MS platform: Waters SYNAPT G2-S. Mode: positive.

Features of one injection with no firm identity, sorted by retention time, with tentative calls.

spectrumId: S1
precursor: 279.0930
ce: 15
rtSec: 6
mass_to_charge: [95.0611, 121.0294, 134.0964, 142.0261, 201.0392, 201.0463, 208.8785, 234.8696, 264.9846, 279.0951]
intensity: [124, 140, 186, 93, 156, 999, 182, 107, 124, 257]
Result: [M+H]+ of C18H15OP; best candidate, uncertain: Triphenylphosphine oxide, O=P(c1ccccc1)(c1ccccc1)c1ccccc1.

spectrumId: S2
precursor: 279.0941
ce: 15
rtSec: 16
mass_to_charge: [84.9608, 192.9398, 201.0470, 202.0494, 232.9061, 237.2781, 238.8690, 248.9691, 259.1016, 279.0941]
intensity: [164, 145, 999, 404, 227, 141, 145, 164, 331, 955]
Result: Composition C18H16OP+; not identified further. This scan alone may not settle the call. Some main peaks are unassigned, so the spectrum may be mixed.

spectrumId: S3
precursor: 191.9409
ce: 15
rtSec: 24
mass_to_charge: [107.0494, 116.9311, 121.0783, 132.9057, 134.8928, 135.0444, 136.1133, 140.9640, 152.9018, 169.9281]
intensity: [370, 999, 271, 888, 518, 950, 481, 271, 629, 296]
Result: Not annotated.

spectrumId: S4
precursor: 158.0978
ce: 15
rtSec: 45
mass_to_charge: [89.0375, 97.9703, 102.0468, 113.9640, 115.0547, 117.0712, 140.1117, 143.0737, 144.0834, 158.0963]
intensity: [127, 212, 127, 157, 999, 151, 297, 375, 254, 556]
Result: Not annotated. The spectrum may be mixed.

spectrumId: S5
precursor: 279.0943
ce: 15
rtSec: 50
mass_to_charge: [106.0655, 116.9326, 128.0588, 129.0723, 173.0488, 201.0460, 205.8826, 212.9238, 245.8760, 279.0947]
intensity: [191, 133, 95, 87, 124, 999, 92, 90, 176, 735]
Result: [M+H]+ of C18H15OP; best candidate, uncertain: Triphenylphosphine oxide, O=P(c1ccccc1)(c1ccccc1)c1ccccc1. Class: Benzene and substituted derivatives. Estimated probability 0.61.
Annotated peaks: 201.0460: C12H10OP+ (C6H6 lost); 279.0947: C18H16OP+ precursor
Ranked candidates for C18H15OP [M+H]+: 0.61 Triphenylphosphine oxide, O=P(c1ccccc1)(c1ccccc1)c1ccccc1; 0.39 something else

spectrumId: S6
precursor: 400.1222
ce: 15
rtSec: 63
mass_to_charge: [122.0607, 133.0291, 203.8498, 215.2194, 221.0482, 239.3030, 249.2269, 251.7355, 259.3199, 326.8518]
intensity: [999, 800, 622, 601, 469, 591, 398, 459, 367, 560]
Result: Unassigned.

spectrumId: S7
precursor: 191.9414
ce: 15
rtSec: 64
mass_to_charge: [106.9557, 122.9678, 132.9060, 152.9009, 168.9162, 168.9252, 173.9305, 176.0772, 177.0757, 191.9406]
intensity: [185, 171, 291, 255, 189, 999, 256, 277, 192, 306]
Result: Likely inorganic or metal-containing ion. This scan alone may not settle the call. Estimated probability 0.76.

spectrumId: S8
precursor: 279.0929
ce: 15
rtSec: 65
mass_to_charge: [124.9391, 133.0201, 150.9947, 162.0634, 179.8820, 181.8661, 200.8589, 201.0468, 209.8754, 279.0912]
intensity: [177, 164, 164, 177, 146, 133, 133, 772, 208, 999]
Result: Losses from the precursor: C6H6 to 201.0468.

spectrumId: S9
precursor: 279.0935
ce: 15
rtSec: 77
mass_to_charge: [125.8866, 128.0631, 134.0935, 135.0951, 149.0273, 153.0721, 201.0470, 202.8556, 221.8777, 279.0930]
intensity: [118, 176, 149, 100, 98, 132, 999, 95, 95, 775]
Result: [M+H]+ of C18H15OP; best candidate, uncertain: Triphenylphosphine oxide, O=P(c1ccccc1)(c1ccccc1)c1ccccc1. Class: Benzene and substituted derivatives. Estimated probability 0.61. The spectrum may be mixed.
Annotated peaks: 201.0470: C12H10OP+ (C6H6 lost); 279.0930: C18H16OP+ precursor
Ranked candidates for C18H15OP [M+H]+: 0.61 Triphenylphosphine oxide, O=P(c1ccccc1)(c1ccccc1)c1ccccc1; 0.39 something else

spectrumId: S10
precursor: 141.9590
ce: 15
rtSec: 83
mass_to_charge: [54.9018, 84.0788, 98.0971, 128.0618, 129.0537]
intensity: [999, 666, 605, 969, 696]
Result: Likely inorganic or metal-containing ion. This scan alone may not settle the call. Estimated probability 0.75.

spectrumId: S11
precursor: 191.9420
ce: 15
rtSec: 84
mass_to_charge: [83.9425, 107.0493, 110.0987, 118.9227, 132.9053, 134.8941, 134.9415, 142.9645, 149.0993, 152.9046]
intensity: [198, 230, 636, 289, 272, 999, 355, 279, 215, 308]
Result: Likely inorganic or metal-containing ion. This scan alone may not settle the call. Estimated probability 0.78.

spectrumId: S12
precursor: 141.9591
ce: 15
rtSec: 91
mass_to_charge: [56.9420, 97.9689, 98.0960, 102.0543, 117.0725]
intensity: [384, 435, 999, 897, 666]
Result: Likely inorganic or metal-containing ion. This scan alone may not settle the call. Estimated probability 0.78.

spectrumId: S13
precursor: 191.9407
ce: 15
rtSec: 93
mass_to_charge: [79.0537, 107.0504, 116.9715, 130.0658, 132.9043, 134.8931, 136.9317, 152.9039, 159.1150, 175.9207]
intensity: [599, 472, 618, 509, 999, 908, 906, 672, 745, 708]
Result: Likely inorganic or metal-containing ion. This scan alone may not settle the call. Estimated probability 0.78.

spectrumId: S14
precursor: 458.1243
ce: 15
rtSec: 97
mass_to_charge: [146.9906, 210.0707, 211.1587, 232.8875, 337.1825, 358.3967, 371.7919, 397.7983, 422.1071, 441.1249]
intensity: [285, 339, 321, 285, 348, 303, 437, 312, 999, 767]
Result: Losses from the precursor: 2 H2O to 422.1071.

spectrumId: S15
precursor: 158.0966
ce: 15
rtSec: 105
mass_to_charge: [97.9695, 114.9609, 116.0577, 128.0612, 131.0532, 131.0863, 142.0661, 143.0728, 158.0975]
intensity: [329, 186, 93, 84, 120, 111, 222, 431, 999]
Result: Ion formula probably C11H12N+. Estimated probability 0.66. The spectrum may be mixed.
Annotated peaks: 128.0612: C10H8+•; 131.0863: C10H11+ (HCN lost); 142.0661: C10H8N+ (CH4 lost); 143.0728: C10H9N+•; 158.0975: C11H12N+ precursor
Ranked candidates for C11H11N [M+H]+: 0.14 2,6-Dimethylquinoline, Cc1ccc2nc(C)ccc2c1; 0.86 something else

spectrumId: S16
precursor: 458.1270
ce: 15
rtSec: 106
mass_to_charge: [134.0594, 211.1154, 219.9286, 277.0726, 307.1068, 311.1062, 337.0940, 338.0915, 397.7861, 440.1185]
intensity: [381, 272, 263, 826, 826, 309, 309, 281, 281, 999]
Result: Losses from the precursor: H2O to 440.1185.

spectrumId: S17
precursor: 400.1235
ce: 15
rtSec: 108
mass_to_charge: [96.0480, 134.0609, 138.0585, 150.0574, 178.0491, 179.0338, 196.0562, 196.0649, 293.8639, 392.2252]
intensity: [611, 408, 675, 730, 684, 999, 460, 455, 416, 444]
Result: Ion formula probably C17H22NO10+. Some main peaks are unassigned, so the spectrum may be mixed.

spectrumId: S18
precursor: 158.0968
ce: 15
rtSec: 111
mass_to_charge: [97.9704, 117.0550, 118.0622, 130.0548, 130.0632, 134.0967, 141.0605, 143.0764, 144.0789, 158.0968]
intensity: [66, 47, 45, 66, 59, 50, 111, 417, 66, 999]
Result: Unknown.

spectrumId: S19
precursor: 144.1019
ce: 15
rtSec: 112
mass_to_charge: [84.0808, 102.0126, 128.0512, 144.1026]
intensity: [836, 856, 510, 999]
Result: Ion formula probably C7H14NO2+.

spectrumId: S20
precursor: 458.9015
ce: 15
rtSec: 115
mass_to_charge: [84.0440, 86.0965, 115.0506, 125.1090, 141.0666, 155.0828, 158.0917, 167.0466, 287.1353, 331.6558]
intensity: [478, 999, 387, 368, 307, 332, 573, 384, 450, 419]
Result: Likely multiply charged ion. Another ion of the same compound would help confirm this. Estimated probability 0.90. The spectrum may be mixed.

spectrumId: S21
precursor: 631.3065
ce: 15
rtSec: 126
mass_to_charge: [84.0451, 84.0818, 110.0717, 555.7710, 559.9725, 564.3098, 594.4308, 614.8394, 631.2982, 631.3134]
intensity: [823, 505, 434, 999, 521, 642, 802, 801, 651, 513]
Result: Likely multiply charged ion. Another ion of the same compound would help confirm this. Estimated probability 0.90.

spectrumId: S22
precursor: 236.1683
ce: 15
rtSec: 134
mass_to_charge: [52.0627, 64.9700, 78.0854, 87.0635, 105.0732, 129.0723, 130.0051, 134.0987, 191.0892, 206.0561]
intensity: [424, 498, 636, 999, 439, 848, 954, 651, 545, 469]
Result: No annotation.

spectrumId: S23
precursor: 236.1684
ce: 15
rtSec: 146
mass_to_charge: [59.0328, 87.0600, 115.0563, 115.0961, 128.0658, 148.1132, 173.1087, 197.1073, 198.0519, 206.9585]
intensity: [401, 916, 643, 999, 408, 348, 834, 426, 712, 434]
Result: No annotation.

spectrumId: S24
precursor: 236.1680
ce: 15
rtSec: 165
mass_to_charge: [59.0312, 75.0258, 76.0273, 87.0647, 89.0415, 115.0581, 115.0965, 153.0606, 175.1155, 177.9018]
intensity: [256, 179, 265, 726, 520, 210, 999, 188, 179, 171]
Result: Unassigned.

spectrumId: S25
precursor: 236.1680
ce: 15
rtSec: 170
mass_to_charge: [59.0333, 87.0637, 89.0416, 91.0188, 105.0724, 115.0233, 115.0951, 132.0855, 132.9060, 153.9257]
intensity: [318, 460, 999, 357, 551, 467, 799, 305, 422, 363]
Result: Unassigned.

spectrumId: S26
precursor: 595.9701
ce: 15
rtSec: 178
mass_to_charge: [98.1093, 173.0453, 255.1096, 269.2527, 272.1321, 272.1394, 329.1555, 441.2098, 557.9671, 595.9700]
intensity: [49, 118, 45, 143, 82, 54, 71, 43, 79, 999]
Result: Likely multiply charged ion. Another ion of the same compound would help confirm this. Estimated probability 0.90. The spectrum may be mixed.

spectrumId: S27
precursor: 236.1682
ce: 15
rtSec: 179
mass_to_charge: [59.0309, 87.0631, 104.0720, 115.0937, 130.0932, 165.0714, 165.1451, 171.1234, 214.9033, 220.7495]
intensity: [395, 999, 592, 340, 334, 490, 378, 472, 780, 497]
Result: Not annotated.

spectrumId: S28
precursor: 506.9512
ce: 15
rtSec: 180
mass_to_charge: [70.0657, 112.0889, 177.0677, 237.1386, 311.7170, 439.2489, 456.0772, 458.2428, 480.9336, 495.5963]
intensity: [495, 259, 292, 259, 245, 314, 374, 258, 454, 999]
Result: Not annotated. The spectrum may be mixed.

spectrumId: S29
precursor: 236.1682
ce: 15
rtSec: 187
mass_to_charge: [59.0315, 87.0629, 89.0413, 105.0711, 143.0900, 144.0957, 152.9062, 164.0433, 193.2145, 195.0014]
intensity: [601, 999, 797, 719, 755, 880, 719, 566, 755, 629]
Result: Not annotated.

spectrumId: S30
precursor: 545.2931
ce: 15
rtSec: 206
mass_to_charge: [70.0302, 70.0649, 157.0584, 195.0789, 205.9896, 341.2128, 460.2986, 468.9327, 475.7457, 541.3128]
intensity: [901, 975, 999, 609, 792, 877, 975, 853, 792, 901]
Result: Likely multiply charged ion. Another ion of the same compound would help confirm this. Estimated probability 0.90. The spectrum may be mixed.

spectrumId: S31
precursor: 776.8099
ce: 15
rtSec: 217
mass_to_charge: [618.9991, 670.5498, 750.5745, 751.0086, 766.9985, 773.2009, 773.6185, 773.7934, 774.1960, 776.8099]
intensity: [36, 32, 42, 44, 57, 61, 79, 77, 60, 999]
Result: Unknown. The spectrum may be mixed.

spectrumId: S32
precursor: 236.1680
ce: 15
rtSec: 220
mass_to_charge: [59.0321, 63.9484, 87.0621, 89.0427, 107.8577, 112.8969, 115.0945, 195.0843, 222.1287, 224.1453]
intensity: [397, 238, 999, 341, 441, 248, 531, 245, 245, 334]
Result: Not annotated.

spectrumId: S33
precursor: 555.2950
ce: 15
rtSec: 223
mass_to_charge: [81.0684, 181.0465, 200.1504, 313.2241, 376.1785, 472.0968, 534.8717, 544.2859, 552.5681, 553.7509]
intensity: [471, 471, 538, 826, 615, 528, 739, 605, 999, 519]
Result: Unknown. The spectrum may be mixed.

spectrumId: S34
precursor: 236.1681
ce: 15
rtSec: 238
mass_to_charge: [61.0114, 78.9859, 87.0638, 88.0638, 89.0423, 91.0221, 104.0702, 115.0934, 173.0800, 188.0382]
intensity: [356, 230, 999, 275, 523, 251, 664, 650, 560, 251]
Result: Not annotated.
